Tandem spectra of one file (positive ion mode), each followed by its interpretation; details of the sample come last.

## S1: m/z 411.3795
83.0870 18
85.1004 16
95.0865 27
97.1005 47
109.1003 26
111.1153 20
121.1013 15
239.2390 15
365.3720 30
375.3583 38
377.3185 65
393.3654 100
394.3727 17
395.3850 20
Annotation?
Losses from the precursor: 2 H2O to 375.3583, CH2O2 to 365.3720. Low-mass fragments fit 109.1003 C8H13+, 97.1005 C7H13+, 85.1004 C6H13+. Elutes at 924 s.

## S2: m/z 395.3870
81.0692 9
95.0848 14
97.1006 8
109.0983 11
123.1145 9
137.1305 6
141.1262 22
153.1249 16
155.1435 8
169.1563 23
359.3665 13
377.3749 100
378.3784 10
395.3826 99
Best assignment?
Losses from the precursor: H2O to 377.3749, 2 H2O to 359.3665. Ranked ion formulas (unconfirmed): C26H51O2+, score 0.92. If right, neutral C26H50O2, [M+H]+. Assuming C26H51O2+: assigned ions: 377.3749 C26H49O+, 359.3665 C26H47+, 141.1262 C9H17O+, 97.1006 C7H13+, 95.0848 C7H11+, 81.0692 C6H9+. Elutes at 927 s.

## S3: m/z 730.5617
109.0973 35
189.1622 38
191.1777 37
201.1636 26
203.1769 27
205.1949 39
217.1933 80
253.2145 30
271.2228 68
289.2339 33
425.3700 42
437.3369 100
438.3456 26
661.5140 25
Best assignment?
No annotation. Elutes at 927 s.

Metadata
Source: Euphorbia myrsinites
Mass spectrometer: Maxis II q-TOF
Preparation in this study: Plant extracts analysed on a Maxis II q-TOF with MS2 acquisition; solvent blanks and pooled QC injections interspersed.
Data set: Various plant parts
Keywords: Euphorbia, LC-MS
